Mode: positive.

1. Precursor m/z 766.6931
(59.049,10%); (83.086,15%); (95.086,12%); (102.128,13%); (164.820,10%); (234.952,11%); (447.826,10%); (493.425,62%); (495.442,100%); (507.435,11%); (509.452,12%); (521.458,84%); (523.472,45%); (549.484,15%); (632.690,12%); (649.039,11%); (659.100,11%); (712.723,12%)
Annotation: Ion formula C47H92NO6+; adduct and structure open. Likely class: Glycerolipids. This scan alone may not settle the call. Confidence 0.98.
Assigned peaks: 523.472 = C33H63O4+ | 521.458 = C33H61O4+ | 495.442 = C31H59O4+ | 493.425 = C31H57O4+ | 95.086 = C7H11+ | 83.086 = C6H11+ | 59.049 = C3H7O+

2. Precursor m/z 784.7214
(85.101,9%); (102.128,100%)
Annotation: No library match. No formula scored well. Fragments with one fitting formula: 102.128 C6H16N+, 85.101 C6H13+.

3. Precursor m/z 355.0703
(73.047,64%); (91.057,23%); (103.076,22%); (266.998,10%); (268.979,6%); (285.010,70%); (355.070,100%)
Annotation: Likely siloxane background ion. Confidence 0.95.

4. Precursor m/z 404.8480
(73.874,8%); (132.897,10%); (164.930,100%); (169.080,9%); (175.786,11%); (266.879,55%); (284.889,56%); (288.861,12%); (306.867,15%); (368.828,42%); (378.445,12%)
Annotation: Likely inorganic or metal-containing ion. Confidence 0.80.

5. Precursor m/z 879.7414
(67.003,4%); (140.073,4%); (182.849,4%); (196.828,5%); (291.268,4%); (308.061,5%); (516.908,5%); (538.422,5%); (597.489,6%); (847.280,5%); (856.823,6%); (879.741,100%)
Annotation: Ion formula C55H100NaO6+; adduct and structure open. This ion alone may not settle the call.

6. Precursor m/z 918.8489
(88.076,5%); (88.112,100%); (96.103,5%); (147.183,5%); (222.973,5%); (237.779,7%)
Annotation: Best ion formula, uncertain: C58H112NO6+. Likely class: Glycerolipids. Confidence 0.75.

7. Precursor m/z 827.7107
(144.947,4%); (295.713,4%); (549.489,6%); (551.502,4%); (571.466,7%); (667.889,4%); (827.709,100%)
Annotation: Best ion formula, uncertain: C51H96NaO6+.

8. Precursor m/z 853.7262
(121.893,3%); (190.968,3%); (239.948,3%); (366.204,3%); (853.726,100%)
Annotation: Ion formula C53H98NaO6+; adduct and structure open. This ion alone may not settle the call.

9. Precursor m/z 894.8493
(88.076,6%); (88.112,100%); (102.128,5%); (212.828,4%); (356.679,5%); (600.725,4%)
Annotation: Best ion formula, uncertain: C56H112NO6+. Confidence 0.87.

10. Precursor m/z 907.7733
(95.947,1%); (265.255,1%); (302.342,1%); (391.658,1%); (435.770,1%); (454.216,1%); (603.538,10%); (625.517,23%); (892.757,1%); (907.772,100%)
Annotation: Best ion formula, uncertain: C57H104NaO6+.
Assigned peaks: 907.772 = precursor | 625.517 = C39H70NaO4+

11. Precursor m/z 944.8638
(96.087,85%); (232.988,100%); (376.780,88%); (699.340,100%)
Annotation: Best ion formula, uncertain: C60H114NO6+. Much of the strong signal is not assigned to this ion.

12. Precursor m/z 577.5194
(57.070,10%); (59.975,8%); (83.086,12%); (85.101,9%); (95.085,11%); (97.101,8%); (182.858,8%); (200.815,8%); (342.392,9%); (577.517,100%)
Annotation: Best ion formula, uncertain: C37H69O4+. Confidence 0.75.
Assigned peaks: 577.517 = precursor | 97.101 = C7H13+ | 95.085 = C7H11+ | 85.101 = C6H13+ | 83.086 = C6H11+ | 57.070 = C4H9+

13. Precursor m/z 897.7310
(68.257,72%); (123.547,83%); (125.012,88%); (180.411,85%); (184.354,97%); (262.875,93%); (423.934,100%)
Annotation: Ion formula C55H102KO6+; adduct and structure open. This ion alone may not settle the call. Much of the strong signal is not assigned to this ion.

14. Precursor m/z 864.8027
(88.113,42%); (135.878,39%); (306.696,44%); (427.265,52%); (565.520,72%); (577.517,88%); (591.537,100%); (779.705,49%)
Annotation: Ion formula C54H106NO6+; adduct and structure open.

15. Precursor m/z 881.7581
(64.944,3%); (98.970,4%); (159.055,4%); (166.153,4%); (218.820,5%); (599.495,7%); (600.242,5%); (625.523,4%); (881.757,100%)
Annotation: Ion formula C55H102NaO6+; adduct and structure open. This ion alone may not settle the call.

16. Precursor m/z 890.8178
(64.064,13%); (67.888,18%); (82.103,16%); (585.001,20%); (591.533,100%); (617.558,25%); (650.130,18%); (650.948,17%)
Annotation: Ion formula C56H108NO6+; adduct and structure open.

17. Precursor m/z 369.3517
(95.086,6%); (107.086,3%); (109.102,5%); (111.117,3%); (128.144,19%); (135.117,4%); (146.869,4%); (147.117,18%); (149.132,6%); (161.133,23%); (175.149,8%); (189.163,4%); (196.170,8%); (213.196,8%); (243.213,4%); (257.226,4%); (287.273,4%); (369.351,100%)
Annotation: Tentatively Cholesterol, CC(C)CCCC(C)C1CCC2C3CC=C4CC(O)CCC4(C)C3CCC12C or a related isomer (C27H46O, [M+H-H2O]+). Likely class: Steroids and steroid derivatives. Confidence 0.63.
Assigned peaks: 369.351 = precursor | 287.273 = C21H35+ | 189.163 = C14H21+ | 175.149 = C13H19+ | 161.133 = C12H17+ | 149.132 = C11H17+ | 147.117 = C11H15+ | 135.117 = C10H15+ | 111.117 = C8H15+ | 109.102 = C8H13+ | 107.086 = C8H11+ | 95.086 = C7H11+
Ranked candidates: 0.24 Cholesterol, CC(C)CCCC(C)C1CCC2C3CC=C4CC(O)CCC4(C)C3CCC12C as [M+H-H2O]+ | 0.07 5-beta-cholestan-3-beta,6-beta-diol, CC(C)CCCC(C)C1CCC2C3CC(O)C4CC(O)CCC4(C)C3CCC12C as [M+H-2H2O]+ | 0.05 5alpha-Hydroxycholesterol, CC(C)CCCC(C)C1CCC2C3CCC4(O)CC(O)CCC4(C)C3CCC12C as [M+H-2H2O]+ | 0.04 CCCCCCC(C)C1CCC2C3CC=C4CC(O)CCC4(C)C3CCC12C as [M+H-H2O]+ | 0.04 5beta-cholestane-3alpha,7alpha-diol, CC(C)CCCC(C)C1CCC2C3C(O)CC4CC(O)CCC4(C)C3CCC12C as [M+H-2H2O]+ | 0.56 not listed

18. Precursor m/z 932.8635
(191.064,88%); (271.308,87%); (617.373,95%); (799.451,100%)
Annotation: Best ion formula, uncertain: C59H114NO6+. Much of the strong signal is not assigned to this ion.

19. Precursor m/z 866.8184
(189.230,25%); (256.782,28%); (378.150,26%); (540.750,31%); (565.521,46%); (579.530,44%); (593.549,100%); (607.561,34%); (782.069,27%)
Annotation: Ion formula C54H108NO6+; adduct and structure open.

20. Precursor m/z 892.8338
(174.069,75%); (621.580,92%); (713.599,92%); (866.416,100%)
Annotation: Best ion formula, uncertain: C56H110NO6+. Much of the strong signal is not assigned to this ion.

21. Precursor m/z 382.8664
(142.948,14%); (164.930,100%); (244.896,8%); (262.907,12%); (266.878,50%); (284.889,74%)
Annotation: Likely inorganic or metal-containing ion. Confidence 0.80.

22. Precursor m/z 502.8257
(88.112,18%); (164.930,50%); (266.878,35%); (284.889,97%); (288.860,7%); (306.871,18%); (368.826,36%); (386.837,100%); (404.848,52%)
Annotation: Likely inorganic or metal-containing ion. Confidence 0.80.

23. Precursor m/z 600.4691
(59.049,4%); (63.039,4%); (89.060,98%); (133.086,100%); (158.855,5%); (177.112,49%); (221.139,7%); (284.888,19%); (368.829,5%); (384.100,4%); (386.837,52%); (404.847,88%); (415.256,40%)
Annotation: Likely Polidocanol, CCCCCCCCCCCCOCCOCCOCCOCCOCCOCCOCCOCCOCCO or a close isomer (C30H62O10, [M+NH4]+). Likely class: Organooxygen compounds. Confidence 0.88.
Assigned peaks: 415.256 = C18H39O10+ | 221.139 = C10H21O5+ | 177.112 = C8H17O4+ | 133.086 = C6H13O3+ | 89.060 = C4H9O2+ | 59.049 = C3H7O+
Ranked candidates for C30H62O10 [M+NH4]+: 0.88 Polidocanol, CCCCCCCCCCCCOCCOCCOCCOCCOCCOCCOCCOCCOCCO | 0.12 not listed

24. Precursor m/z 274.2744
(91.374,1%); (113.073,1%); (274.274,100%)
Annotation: Best ion formula, uncertain: C16H36NO2+. This scan alone may not settle the call.

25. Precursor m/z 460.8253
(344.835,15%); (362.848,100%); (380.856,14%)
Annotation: Likely inorganic or metal-containing ion. Confidence 0.80.

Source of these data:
Sample origin: Homo sapiens
Acquired on: Thermo Q Exactive Orbitrap
Method: positive polarity, reversed-phase C18
Extract: butanol-methanol (1:1)
Material: LNCaP AI cells
Sample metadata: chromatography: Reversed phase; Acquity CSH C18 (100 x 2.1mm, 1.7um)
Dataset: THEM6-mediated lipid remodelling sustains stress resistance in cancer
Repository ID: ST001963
